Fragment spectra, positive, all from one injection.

{"id": "F1", "precursor_mz": 288.1913, "peakList": [[86.096, 100, "C5H12N+"], [87.099, 4], [118.086, 9, "C5H12NO2+ (C8H14N2O2 lost)"], [129.101, 8, "C6H13N2O+ (C7H13NO3 lost)"], [143.117, 6, "C7H15N2O+ (C6H11NO3 lost)"], [157.097, 2], [171.112, 23, "C8H15N2O2+ (C5H11NO2 lost)"], [172.116, 2], [175.107, 26, "C7H15N2O3+ (C6H11NO lost)"], [176.111, 2], [288.191, 7, "precursor"]]}
Interpretation: [M+H]+ of C13H25N3O4; a weak lead is Ile-Gly-Val, CCC(C)C(N)C(=O)NCC(=O)NC(C(=O)O)C(C)C or something close to it. Likely class: Polypeptides. Estimated probability 0.56. Retention 124 s.
Structure candidates for C13H25N3O4 [M+H]+, most likely first: Ile-Gly-Val, CCC(C)C(N)C(=O)NCC(=O)NC(C(=O)O)C(C)C: 56%; Leu-Gly-Val, CC(C)CC(N)C(=O)NCC(=O)NC(C(=O)O)C(C)C: 6%; other: 38%

{"id": "F2", "precursor_mz": 165.1021, "peakList": [[82.042, 1], [95.062, 1], [97.025, 1], [102.970, 1], [108.069, 1], [109.079, 1], [121.075, 6, "C7H9N2+ (C2H4O lost)"], [122.084, 47], [123.090, 18], [124.072, 1], [124.103, 1], [125.981, 1], [134.064, 1], [135.093, 1], [139.119, 1], [141.055, 1], [147.055, 1], [147.090, 3, "C9H11N2+ (H2O lost)"], [148.085, 1], [149.061, 1], [161.996, 1], [165.103, 100, "precursor"]]}
Interpretation: Ion C9H13N2O+, likely [M+H]+ of C9H12N2O; structure open. Likely class: Diazines. A better scan would help confirm this. Estimated probability 0.91. Retention 125 s.

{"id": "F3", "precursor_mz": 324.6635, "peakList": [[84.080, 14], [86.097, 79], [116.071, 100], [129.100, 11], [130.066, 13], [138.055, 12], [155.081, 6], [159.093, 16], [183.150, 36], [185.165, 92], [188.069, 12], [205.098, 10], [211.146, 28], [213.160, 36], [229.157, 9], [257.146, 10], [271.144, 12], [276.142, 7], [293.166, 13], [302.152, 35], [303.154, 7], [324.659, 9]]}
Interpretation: Small ions: 116.071 C5H10NO2+, 86.097 C5H12N+, 84.080 C5H10N+. Often a marker: 86.097 (leucine or isoleucine immonium); isomers are possible. Formula: undetermined. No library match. Retention 126 s.

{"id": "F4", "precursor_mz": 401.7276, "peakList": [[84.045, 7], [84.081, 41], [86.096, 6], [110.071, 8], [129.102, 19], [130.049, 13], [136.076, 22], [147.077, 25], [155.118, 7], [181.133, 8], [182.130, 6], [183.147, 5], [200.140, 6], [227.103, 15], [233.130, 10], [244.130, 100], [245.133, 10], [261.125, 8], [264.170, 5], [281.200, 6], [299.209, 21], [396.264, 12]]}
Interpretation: Small ions: 86.096 C5H12N+, 84.081 C5H10N+, 84.045 C4H6NO+. Often a marker: 84.081 (lysine or pipecolate immonium); isomers are possible. Formula: undetermined. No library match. Retention 128 s.

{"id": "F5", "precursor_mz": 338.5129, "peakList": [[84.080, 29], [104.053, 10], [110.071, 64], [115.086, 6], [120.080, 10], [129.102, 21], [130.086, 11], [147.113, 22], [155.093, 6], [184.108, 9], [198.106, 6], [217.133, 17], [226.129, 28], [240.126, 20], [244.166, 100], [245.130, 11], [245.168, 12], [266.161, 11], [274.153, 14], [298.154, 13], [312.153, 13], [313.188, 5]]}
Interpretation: Small ions: 115.086 C5H11N2O+, 84.080 C5H10N+. Often a marker: 84.080 (lysine or pipecolate immonium); isomers are possible. Formula: undetermined. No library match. Retention 130 s.

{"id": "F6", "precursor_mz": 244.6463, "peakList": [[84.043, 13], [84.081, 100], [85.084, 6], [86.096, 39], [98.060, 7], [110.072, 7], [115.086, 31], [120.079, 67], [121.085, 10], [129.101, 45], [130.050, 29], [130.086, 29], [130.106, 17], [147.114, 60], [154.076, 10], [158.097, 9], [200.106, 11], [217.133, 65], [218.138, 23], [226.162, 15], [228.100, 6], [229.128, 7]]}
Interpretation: Formula: undetermined. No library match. Retention 130 s.

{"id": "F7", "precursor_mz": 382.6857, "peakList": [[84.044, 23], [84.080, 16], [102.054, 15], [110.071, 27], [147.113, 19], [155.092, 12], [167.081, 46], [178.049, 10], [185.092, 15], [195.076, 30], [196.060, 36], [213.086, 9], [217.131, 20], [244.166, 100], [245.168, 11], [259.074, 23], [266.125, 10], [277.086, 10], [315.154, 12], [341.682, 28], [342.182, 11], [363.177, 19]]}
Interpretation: Small ions: 102.054 C4H8NO2+, 84.080 C5H10N+. Often a marker: 84.080 (lysine or pipecolate immonium); isomers are possible. Formula: undetermined. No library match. Retention 131 s.

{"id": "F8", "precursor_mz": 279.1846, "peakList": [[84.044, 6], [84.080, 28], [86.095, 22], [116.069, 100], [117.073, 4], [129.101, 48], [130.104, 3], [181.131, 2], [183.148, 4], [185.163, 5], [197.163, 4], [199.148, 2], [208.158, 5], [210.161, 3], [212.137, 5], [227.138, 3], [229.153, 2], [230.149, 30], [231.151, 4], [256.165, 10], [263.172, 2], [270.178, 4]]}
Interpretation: Small ions: 116.069 C5H10NO2+, 86.095 C5H12N+, 84.080 C5H10N+. Often a marker: 86.095 (leucine or isoleucine immonium), 84.080 (lysine or pipecolate immonium); isomers are possible. Formula: undetermined. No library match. Retention 132 s.

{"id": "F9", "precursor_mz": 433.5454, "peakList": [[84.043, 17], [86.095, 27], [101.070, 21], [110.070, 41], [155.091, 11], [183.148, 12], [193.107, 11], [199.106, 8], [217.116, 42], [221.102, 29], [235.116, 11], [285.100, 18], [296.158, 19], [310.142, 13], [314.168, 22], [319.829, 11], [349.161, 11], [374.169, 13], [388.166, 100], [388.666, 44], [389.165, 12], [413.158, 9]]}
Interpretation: Small ions: 101.070 C4H9N2O+, 86.095 C5H12N+. Often a marker: 86.095 (leucine or isoleucine immonium); isomers are possible. Formula: undetermined. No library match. Retention 133 s.

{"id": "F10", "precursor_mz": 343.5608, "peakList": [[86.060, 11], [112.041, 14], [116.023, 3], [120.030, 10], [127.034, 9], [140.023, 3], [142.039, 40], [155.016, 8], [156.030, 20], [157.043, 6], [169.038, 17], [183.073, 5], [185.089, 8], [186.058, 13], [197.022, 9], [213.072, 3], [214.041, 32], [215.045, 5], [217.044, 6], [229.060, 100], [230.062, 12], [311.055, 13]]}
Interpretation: Small ions: 112.041 C5H6NO2+, 86.060 C4H8NO+. Formula: undetermined. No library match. Retention 154 s.

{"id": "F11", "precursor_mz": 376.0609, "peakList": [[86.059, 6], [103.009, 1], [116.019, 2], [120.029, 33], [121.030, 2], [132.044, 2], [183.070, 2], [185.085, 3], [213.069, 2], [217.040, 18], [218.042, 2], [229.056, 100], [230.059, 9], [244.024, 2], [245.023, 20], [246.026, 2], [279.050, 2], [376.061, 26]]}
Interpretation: Small ions: 86.059 C4H8NO+. Candidate ion formulas, none certain: C16H14N3O6S+ (94% of fragment height). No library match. Retention 155 s.

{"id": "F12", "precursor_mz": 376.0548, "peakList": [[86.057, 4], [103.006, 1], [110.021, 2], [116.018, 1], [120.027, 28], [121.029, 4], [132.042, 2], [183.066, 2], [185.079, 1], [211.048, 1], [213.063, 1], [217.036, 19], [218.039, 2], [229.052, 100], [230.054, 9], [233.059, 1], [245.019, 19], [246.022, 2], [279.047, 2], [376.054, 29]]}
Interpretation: Formula: undetermined. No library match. Retention 156 s.

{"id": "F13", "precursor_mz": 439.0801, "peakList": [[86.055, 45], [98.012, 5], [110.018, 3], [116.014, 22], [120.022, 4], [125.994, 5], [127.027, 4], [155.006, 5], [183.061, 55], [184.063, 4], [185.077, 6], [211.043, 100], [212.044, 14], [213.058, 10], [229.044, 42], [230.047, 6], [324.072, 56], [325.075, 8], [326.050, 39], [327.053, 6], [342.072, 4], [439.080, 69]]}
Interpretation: Candidate ion formulas, none certain: C18H19N2O9S+ (92% of fragment height). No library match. Retention 157 s.

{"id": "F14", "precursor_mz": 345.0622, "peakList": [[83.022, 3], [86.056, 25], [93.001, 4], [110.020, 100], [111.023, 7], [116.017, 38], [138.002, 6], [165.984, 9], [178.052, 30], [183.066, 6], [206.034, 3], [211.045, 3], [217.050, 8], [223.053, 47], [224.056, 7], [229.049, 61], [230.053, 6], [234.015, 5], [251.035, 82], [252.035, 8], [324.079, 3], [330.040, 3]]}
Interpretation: Formula: undetermined. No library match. Retention 159 s.

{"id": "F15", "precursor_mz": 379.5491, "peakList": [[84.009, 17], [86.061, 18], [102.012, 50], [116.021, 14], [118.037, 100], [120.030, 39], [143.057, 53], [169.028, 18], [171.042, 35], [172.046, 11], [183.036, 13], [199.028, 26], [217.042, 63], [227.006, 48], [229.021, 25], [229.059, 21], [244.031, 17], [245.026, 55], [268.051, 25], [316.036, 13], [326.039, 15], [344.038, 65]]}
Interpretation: Small ions: 86.061 C4H8NO+, 84.009 C3H2NO2+. Formula: undetermined. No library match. Retention 161 s.

{"id": "F16", "precursor_mz": 487.2879, "peakList": [[86.093, 11], [116.071, 15, "C5H10NO2+"], [120.078, 20, "C3H10N3O2+"], [129.070, 9, "C10H9+"], [130.069, 9], [132.079, 30], [144.080, 8, "C10H10N+"], [146.096, 9, "C10H12N+"], [188.143, 79, "C13H18N+"], [189.148, 13], [210.108, 8, "C6H16N3O5+"], [215.139, 100, "C10H19N2O3+"], [216.141, 24], [229.130, 22, "C9H17N4O3+"], [229.155, 20, "C11H21N2O3+"], [245.163, 29], [273.158, 38], [274.162, 10], [370.204, 8], [374.206, 54, "C20H28N3O4+ (C6H11NO lost)"], [375.206, 9], [487.285, 42]]}
Interpretation: Ion C26H39N4O5+, likely [M+H]+ of C26H38N4O5; structure open. Estimated probability 0.73. Retention 179 s.

{"id": "F17", "precursor_mz": 324.1922, "peakList": [[105.071, 6, "C8H9+"], [120.080, 15, "C8H10N+"], [121.081, 8], [130.065, 9, "C9H8N+ (C7H18N2O4 lost)"], [132.079, 29, "C9H10N+ (C7H16N2O4 lost)"], [136.098, 7, "C5H14NO3+ (C11H12N2O lost)"], [137.069, 13], [150.076, 12, "C5H12NO4+ (C11H14N2 lost)"], [151.121, 10], [168.114, 7, "C8H14N3O+ (C8H12O3 lost)"], [178.087, 50, "C10H12NO2+ (C6H14N2O2 lost)"], [179.091, 10], [179.118, 39, "C10H15N2O+ (C6H11NO3 lost)"], [180.118, 9], [194.137, 6], [207.115, 19], [221.167, 8, "C13H21N2O+ (C3H5NO3 lost)"], [229.158, 5], [276.120, 6], [284.102, 6], [295.084, 6], [324.193, 100, "precursor"]]}
Interpretation: Ion C16H26N3O4+, likely [M+H]+ of C16H25N3O4; structure open. Likely class: Carboxylic acids and derivatives. A better scan would help confirm this. Estimated probability 0.83. Retention 182 s.

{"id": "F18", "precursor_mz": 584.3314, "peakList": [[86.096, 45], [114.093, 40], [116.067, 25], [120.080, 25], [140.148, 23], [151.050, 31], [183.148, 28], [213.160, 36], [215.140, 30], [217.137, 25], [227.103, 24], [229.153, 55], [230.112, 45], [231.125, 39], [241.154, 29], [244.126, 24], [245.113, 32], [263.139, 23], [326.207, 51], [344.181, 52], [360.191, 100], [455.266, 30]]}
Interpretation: Small ions: 86.096 C5H12N+. Often a marker: 86.096 (leucine or isoleucine immonium); isomers are possible. Formula: undetermined. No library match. Retention 183 s.

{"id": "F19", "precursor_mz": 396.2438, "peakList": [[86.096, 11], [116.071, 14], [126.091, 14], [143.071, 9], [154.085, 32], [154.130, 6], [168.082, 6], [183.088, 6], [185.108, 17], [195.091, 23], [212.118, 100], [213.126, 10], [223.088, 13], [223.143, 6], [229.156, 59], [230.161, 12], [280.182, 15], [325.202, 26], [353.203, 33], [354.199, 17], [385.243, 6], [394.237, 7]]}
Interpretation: Precursor loses C3H6 to 354.199. Small ions: 116.071 C5H10NO2+, 86.096 C5H12N+. Formula: undetermined. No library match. Retention 184 s.

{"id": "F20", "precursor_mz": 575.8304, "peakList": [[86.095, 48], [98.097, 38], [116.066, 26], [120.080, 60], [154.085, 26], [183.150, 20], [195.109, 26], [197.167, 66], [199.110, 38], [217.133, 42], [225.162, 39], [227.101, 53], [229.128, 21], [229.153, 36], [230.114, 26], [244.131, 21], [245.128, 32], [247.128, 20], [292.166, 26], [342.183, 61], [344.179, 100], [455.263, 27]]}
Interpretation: Small ions: 98.097 C6H12N+, 86.095 C5H12N+. Often a marker: 86.095 (leucine or isoleucine immonium); isomers are possible. Formula: undetermined. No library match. Retention 184 s.

{"id": "F21", "precursor_mz": 493.2670, "peakList": [[116.071, 4, "C5H10NO2+"], [124.075, 7, "C7H10NO+"], [138.053, 4], [152.071, 4, "C8H10NO2+"], [194.118, 100, "C11H16NO2+"], [195.122, 12], [215.140, 12, "C10H19N2O3+"], [223.145, 41, "C12H19N2O2+"], [224.152, 4], [229.156, 7, "C11H21N2O3+"], [244.123, 4], [251.139, 11, "C13H19N2O3+"], [269.149, 16, "C13H21N2O4+"], [279.134, 60, "C14H19N2O4+"], [280.138, 8], [348.194, 12], [349.198, 4], [376.188, 17, "C19H26N3O5+ (C5H11NO2 lost)"], [377.189, 4], [447.260, 10, "C23H35N4O5+ (CH2O2 lost)"], [448.263, 4], [493.268, 13, "precursor"]]}
Interpretation: Ion C24H37N4O7+, likely [M+H]+ of C24H36N4O7; structure open. Estimated probability 0.86. Retention 185 s.

{"id": "F22", "precursor_mz": 243.1491, "peakList": [[107.046, 4], [121.072, 17], [122.083, 17], [123.091, 9, "C7H11N2+ (C8H8O lost)"], [133.078, 6], [134.082, 11], [141.074, 3], [143.072, 6], [147.092, 8, "C9H11N2+ (C6H8O lost)"], [151.087, 4, "C8H11N2O+ (C7H8 lost)"], [152.061, 3], [152.097, 5], [158.095, 4, "C11H12N+ (C4H7NO lost)"], [174.082, 4], [202.134, 6], [210.116, 5], [212.137, 4], [213.142, 8], [225.138, 32, "C15H17N2+ (H2O lost)"], [225.166, 5], [226.141, 14], [243.151, 100, "precursor"]]}
Interpretation: Ion formula probably C15H19N2O+. Estimated probability 0.75. Retention 185 s.
Structure candidates for C15H18N2O [M+H]+, most likely first: CC(C)(C#N)c1cc(CO)cc(C(C)(C)C#N)c1: 10%; other: 90%

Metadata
Study organism: Escherichia coli
Instrument: maXis 4G
Preparation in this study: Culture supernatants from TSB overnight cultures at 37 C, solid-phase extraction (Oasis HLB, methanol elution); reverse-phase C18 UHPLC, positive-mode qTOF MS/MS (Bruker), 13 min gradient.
Material: culture supernatant
Medium: tryptic soy broth
Extract: solid-phase extraction, methanol eluate
Dataset: AMG Bloom Attack
Tags: bacteria, cultures, bloom
